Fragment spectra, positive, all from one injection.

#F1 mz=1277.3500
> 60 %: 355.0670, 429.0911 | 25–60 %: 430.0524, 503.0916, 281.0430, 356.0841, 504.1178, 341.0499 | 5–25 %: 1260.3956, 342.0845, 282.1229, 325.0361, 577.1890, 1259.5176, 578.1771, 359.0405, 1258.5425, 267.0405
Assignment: Likely siloxane background ion. This scan alone may not settle the call. RT 1571 s.

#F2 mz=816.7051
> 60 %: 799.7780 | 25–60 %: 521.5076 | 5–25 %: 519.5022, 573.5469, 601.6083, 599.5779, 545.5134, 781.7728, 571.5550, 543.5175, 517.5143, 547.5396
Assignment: Best ion formula, uncertain: C51H94NO6+. RT 1578 s.

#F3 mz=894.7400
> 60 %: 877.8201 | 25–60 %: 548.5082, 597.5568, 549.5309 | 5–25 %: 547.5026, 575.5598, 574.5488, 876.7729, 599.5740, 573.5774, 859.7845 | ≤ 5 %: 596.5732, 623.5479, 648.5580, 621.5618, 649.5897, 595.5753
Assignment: Best ion formula, uncertain: C57H98NO6+. The selected precursor is its M+2 isotope peak. RT 1584 s.

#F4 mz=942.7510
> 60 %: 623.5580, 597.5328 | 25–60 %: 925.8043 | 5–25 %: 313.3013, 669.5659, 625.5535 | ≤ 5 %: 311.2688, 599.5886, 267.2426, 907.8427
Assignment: Best ion formula, uncertain: C61H100NO6+. RT 1587 s.
Peaks:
669.5659 = C43H75NO4+•
625.5535 = C42H73O3+
623.5580 = C39H75O5+

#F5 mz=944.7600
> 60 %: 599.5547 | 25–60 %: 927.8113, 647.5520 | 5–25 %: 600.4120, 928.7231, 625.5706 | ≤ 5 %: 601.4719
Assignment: Best ion formula, uncertain: C61H100NO6+. RT 1590 s.

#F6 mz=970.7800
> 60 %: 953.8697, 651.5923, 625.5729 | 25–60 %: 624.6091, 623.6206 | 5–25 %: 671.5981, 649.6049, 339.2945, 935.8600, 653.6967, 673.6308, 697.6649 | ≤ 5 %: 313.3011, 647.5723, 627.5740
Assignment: Ion formula C63H104NO6+; adduct and structure open. Class: Glycerolipids. This scan alone may not settle the call. RT 1600 s.
Peaks:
697.6649 = C51H85+
673.6308 = C41H85O6+
653.6967 = C47H89+
651.5923 = C41H79O5+
647.5723 = C45H75O2+
625.5729 = C39H77O5+

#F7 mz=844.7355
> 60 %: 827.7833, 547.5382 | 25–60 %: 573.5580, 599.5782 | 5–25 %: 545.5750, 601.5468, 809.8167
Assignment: Best ion formula, uncertain: C53H98NO6+. This scan alone may not settle the call. Much of the strong signal is not assigned to this ion. RT 1606 s.

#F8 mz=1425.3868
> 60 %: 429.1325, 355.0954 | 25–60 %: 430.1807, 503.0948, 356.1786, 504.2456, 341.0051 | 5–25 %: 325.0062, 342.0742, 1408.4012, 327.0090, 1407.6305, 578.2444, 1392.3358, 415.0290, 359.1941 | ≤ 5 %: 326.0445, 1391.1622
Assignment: Likely siloxane background ion. This scan alone may not settle the call. RT 1606 s.

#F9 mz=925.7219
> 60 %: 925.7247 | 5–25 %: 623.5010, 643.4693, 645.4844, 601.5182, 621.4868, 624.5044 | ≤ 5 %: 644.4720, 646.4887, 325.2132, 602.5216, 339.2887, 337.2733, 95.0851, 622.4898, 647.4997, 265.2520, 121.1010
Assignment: Best ion formula, uncertain: C59H98NaO6+. RT 1610 s.
Peaks:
925.7247 = precursor
621.4868 = C41H65O4+
601.5182 = C39H69O4+
339.2887 = C21H39O3+
337.2733 = C21H37O3+
325.2132 = C20H30NaO2+
265.2520 = C18H33O+
121.1010 = C9H13+
95.0851 = C7H11+

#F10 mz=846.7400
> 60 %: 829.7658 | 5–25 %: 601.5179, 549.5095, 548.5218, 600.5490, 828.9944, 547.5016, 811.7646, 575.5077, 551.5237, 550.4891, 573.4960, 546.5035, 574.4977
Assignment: Best ion formula, uncertain: C53H98NO6+. The selected precursor is its M+2 isotope peak. RT 1611 s.

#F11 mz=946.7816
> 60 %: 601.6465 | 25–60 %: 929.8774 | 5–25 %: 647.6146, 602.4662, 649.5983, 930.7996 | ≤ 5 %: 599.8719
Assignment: Best ion formula, uncertain: C61H104NO6+. This scan alone may not settle the call. RT 1617 s.

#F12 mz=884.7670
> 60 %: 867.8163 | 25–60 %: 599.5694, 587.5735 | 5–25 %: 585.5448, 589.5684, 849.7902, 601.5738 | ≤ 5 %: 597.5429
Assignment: Ion formula C56H102NO6+; adduct and structure open. Much of the strong signal is not assigned to this ion. RT 1629 s.

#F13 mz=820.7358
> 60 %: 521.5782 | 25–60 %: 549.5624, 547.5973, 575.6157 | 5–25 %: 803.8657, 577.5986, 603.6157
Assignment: Ion formula C51H98NO6+; adduct and structure open. This scan alone may not settle the call. RT 1631 s.

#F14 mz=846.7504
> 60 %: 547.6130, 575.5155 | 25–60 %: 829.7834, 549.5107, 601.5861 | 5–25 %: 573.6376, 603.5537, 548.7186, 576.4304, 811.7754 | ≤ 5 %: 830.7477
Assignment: Ion formula C53H100NO6+; adduct and structure open. This scan alone may not settle the call. RT 1632 s.

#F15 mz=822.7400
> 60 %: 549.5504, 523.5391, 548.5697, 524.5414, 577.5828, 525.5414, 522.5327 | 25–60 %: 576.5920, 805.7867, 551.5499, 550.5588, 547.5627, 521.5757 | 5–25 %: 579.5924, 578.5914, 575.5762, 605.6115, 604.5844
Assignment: Best ion formula, uncertain: C51H98NO6+. The selected precursor is its M+2 isotope peak. RT 1634 s.

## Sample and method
Organism or sample type: Homo sapiens
Mass spectrometer: LTQ Velos ETD
Method: LC-MS/MS lipidomics positive mode
Clinical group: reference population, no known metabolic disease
Material: blood plasma
Project: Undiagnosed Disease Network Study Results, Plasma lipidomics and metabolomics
